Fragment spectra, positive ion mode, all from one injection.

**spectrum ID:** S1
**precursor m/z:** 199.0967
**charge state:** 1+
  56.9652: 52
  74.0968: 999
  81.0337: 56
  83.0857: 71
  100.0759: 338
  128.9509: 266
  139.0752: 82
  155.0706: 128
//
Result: Tentative composition C10H15O4+. Another ion of the same compound would help confirm this. Some main peaks are unassigned, so the spectrum may be mixed. It comes off at 139 s.

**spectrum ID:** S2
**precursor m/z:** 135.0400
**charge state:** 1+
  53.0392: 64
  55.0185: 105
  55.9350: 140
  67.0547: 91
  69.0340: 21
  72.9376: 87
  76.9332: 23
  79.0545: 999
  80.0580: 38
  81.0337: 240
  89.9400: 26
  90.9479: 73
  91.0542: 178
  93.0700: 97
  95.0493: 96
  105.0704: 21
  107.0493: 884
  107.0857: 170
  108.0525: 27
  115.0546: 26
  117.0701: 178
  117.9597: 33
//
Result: Small ions: 95.0493 C6H7O+, 81.0337 C5H5O+, 79.0545 C6H7+. It comes off at 146 s.

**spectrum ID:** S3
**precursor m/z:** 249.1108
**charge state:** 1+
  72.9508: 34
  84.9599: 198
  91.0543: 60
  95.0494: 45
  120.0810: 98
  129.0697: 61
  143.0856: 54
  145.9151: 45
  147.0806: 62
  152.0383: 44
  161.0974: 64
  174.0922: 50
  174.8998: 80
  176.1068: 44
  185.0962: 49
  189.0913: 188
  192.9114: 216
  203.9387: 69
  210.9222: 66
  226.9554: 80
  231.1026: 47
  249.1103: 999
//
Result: Reads as inorganic or metal-containing ion. A better scan would help confirm this. Estimated probability 0.78. It comes off at 144 s.

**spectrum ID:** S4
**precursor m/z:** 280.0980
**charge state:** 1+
  70.0652: 13 <C4H8N+>
  110.1249: 13
  130.9775: 187 <C2H4NaO3S+ (loss of C10H15N)>
  176.1433: 151 <C12H18N+ (loss of HNaO3S)>
  198.0435: 15
  237.1108: 21
  260.8887: 14
  280.0982: 999 <C12H19NNaO3S+ precursor>
//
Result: Tentatively CN(CCCc1ccccc1)CCS(=O)(=O)O (C12H19NO3S, [M+Na]+). Estimated probability 0.55. It comes off at 143 s.
Chance of each structure for C12H19NO3S [M+Na]+: CN(CCCc1ccccc1)CCS(=O)(=O)O: 55% | not listed: 45%

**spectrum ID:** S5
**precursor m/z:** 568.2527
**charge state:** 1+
  70.0655: 559 <C4H8N+>
  86.0967: 83 <C5H12N+>
  97.8711: 59
  104.1073: 116 <C5H14NO+>
  110.0714: 999 <C5H8N3+>
  140.0685: 74
  141.1027: 263 <C7H13N2O+>
  142.0507: 72 <C6H8NO3+>
  162.1029: 124 <C9H12N3+>
  169.0974: 133 <C8H13N2O2+>
  235.1190: 717
  237.7783: 67
  284.1246: 361 <C12H18N3O5+>
  288.1462: 551 <C14H18N5O2+>
  296.8982: 66
  335.7470: 73
  403.1751: 70 <C22H27O7+ (loss of C5H7N7)>
  540.2527: 78
//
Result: C27H34N7O7+; most likely C27H33N7O7 as [M+H]+. No structure assigned. Estimated probability 0.88. It comes off at 141 s.
Chance of each structure for C27H33N7O7 [M+H]+: CC1NC(=O)C2CCCN2C(=O)C(Cc2cnc[nH]2)NC(=O)C(Cc2ccccc2)NC(=O)C(CC(=O)O)NC1=O (in silico): 19% | not listed: 81%

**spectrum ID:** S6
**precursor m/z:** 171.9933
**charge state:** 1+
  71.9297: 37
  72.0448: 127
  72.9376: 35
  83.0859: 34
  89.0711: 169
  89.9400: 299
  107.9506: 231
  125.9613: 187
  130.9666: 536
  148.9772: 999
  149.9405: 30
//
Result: Reads as inorganic or metal-containing ion. Estimated probability 0.80. It comes off at 144 s.

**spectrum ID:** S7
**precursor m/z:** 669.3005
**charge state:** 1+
  70.0656: 585 <C4H8N+>
  110.0715: 778 <C5H8N3+>
  120.0811: 158 <C8H10N+>
  126.0912: 39
  141.1028: 205 <C7H13N2O+>
  162.1030: 115 <C9H12N3+>
  166.0977: 70 <C8H12N3O+>
  169.0974: 162 <C8H13N2O2+>
  188.1842: 30
  212.1391: 46 <C10H18N3O2+>
  217.1084: 45
  235.1200: 999 <C11H15N4O2+>
  257.9998: 32
  260.1503: 46
  270.1330: 38
  278.2408: 32
  284.1235: 330
  288.1449: 567
  288.8219: 31
  289.1479: 40
  293.8536: 34
  432.9148: 34
  456.9202: 34
  603.0760: 34
  651.2944: 45
//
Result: Tentative composition C31H41N8O9+. Estimated probability 0.64. It comes off at 134 s.

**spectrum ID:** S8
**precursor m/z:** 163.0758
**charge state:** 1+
  55.9349: 62
  67.0548: 166 <C5H7+ (loss of C5H4O2)>
  69.0339: 51 <C4H5O+ (loss of C6H6O)>
  79.0545: 219 <C6H7+ (loss of C4H4O2)>
  80.9452: 245
  81.0337: 595 <C5H5O+ (loss of C5H6O)>
  84.9599: 71
  91.0544: 214 <C7H7+ (loss of C3H4O2)>
  93.0700: 184 <C7H9+ (loss of C3H2O2)>
  98.9558: 56
  100.0247: 60
  105.0701: 55 <C8H9+ (loss of C2H2O2)>
  107.0495: 289 <C7H7O+ (loss of C3H4O)>
  107.0856: 205 <C8H11+ (loss of C2O2)>
  116.9660: 325
  117.0700: 442 <C9H9+ (loss of CH2O2)>
  118.0650: 49
  121.0650: 213 <C8H9O+ (loss of C2H2O)>
  121.1018: 63
  135.0439: 46 <C8H7O2+ (loss of C2H4)>
  135.0804: 524 <C9H11O+ (loss of CO)>
  139.9823: 999
  140.0306: 147
  140.9725: 57
  145.0652: 71 <C10H9O+ (loss of H2O)>
  145.1013: 160
  146.0601: 194
  163.0756: 760 <C10H11O2+ precursor>
//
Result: Composition C10H11O2+; not identified further. May be an in-source fragment. Estimated probability 1.00. It comes off at 147 s.

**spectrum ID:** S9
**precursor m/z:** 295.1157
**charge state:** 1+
  69.8793: 28
  102.0911: 29
  110.0387: 29
  149.0600: 27 <C9H9O2+ (loss of C4H11NaO4)>
  251.0898: 119 <C11H16NaO5+ (loss of C2H4O)>
  260.2596: 28
  277.1052: 34 <C13H18NaO5+ (loss of H2O)>
  295.1157: 999 <C13H20NaO6+ precursor>
//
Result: Tentative composition C13H20NaO6+. Estimated probability 0.71. It comes off at 137 s.
Chance of each structure for C13H20O6 [M+Na]+: COC(=O)CC1CCC2(OCCO2)C1(C)C(=O)OC: 10% | not listed: 90%

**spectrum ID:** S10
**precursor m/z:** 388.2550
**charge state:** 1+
  56.0500: 110
  70.0655: 510
  72.0811: 55
  74.0604: 641
  83.0605: 36
  84.0444: 26
  84.0811: 112
  86.0965: 33
  89.0599: 377 <C4H9O2+>
  110.0714: 999
  120.0810: 642
  129.1026: 29
  133.0868: 188 <C6H13O3+>
  141.1023: 135
  166.0617: 39
  169.0972: 102
  177.1120: 45 <C8H17O4+>
  189.1172: 24
  192.0862: 24
  209.1036: 40
  224.2253: 23
  227.1136: 166 <C8H19O7+ (loss of C8H19NO2)>
  228.1532: 23
  234.8910: 22
  235.1194: 153
  242.2632: 25
  284.1250: 42
  371.2290: 41 <C16H35O9+ (loss of NH3)>
//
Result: Composition C16H38NO9+; not identified further. Class: Organooxygen compounds. A better scan would help confirm this. Estimated probability 0.94. It comes off at 149 s.

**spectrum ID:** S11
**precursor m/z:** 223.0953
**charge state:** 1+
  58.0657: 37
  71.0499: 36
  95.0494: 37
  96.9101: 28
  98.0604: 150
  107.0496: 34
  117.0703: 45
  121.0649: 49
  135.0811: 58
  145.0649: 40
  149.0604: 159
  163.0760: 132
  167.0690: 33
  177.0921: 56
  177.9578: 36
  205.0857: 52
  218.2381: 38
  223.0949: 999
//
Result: Mass differences fit H2O to 205.0857. Small ions: 135.0811 C9H11O+, 121.0649 C8H9O+, 117.0703 C9H9+, 107.0496 C7H7O+, 98.0604 C5H8NO+, 95.0494 C6H7O+, 71.0499 C4H7O+, 58.0657 C3H8N+. It comes off at 155 s.

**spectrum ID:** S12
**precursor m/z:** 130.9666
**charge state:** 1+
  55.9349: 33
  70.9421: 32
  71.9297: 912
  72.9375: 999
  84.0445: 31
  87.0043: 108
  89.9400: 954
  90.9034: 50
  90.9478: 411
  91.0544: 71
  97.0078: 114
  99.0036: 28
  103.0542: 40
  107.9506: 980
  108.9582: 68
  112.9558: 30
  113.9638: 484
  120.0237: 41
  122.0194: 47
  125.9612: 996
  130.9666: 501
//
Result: Likely iron adduct ion: FeC2H5NO2+. Estimated probability 0.97. It comes off at 131 s.

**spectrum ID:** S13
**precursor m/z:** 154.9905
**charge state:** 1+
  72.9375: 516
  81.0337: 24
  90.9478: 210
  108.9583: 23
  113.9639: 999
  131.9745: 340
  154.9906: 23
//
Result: Reads as inorganic or metal-containing ion. Estimated probability 0.80. It comes off at 127 s.

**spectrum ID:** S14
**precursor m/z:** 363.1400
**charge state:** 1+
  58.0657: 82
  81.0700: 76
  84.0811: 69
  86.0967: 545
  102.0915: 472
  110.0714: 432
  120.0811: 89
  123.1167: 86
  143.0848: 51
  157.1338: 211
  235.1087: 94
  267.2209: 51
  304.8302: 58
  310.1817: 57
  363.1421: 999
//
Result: Small ions: 157.1338 C8H17N2O+, 123.1167 C9H15+, 120.0811 C8H10N+, 110.0714 C5H8N3+, 102.0915 C5H12NO+, 86.0967 C5H12N+, 84.0811 C5H10N+, 81.0700 C6H9+, 58.0657 C3H8N+. It comes off at 146 s.

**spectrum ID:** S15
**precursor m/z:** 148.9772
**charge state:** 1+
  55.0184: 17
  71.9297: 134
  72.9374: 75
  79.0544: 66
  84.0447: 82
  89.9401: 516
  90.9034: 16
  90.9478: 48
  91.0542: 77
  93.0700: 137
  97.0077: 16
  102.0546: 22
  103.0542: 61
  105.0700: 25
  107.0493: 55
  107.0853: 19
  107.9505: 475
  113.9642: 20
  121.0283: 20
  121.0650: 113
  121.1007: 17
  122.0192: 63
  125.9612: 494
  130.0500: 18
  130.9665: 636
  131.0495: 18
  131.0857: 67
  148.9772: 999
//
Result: Likely iron adduct ion: FeC2H7NO3+. Estimated probability 0.97. It comes off at 149 s.

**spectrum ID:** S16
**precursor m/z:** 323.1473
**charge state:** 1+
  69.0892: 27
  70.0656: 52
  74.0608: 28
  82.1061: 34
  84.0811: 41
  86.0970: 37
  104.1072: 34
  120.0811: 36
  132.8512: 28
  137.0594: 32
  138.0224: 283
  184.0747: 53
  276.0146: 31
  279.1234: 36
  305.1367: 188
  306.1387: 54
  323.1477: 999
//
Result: Mass differences fit H2O to 305.1367. Small ions: 120.0811 C8H10N+, 104.1072 C5H14NO+, 86.0970 C5H12N+, 84.0811 C5H10N+, 74.0608 C3H8NO+, 70.0656 C4H8N+. It comes off at 151 s.

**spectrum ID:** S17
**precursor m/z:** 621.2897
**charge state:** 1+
  70.0655: 488 <C4H8N+>
  72.0815: 50 <C4H10N+>
  84.0809: 58 <C5H10N+>
  110.0711: 69 <C5H8N3+>
  120.0811: 950 <C8H10N+>
  129.1022: 44 <C6H13N2O+>
  184.0738: 67
  187.1080: 999 <C8H15N2O3+>
  236.1663: 43
  237.1366: 64
  457.7643: 42
//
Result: Tentative composition C28H41N6O10+. Estimated probability 0.69. It comes off at 143 s.

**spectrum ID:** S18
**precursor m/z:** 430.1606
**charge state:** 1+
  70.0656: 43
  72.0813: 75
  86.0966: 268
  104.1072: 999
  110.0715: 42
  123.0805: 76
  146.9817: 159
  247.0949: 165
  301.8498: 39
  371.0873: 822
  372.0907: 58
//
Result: Mass differences fit C3H9N to 371.0873. Candidate ion formulas, none certain: C21H24N3O7+ (score 0.75, explains 82%). Top candidate: [M+H]+ of C21H23N3O7. If C21H24N3O7+: fragment formulas: 371.0873 C18H15N2O7+, 123.0805 C8H11O+, 110.0715 C5H8N3+, 104.1072 C5H14NO+, 86.0966 C5H12N+, 72.0813 C4H10N+, 70.0656 C4H8N+. It comes off at 130 s.

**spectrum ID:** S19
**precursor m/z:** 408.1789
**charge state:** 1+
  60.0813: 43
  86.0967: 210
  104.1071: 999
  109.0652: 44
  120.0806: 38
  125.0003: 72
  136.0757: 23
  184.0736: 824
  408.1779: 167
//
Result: Small ions: 104.1071 C5H14NO+, 86.0967 C5H12N+. Candidate ion formulas, none certain: C17H31NO8P+ (score 0.25, explains 92%); C22H27NNaO5+ (score 0.14, explains 92%). It comes off at 128 s.

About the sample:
Sample origin: Mus musculus
Instrument: Q Exactive
Preparation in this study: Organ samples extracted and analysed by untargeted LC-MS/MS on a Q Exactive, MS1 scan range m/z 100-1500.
Material: heart
Sex: female
Project: ABX 3D Mouse Plates 22-28
Keywords: 3DMouse
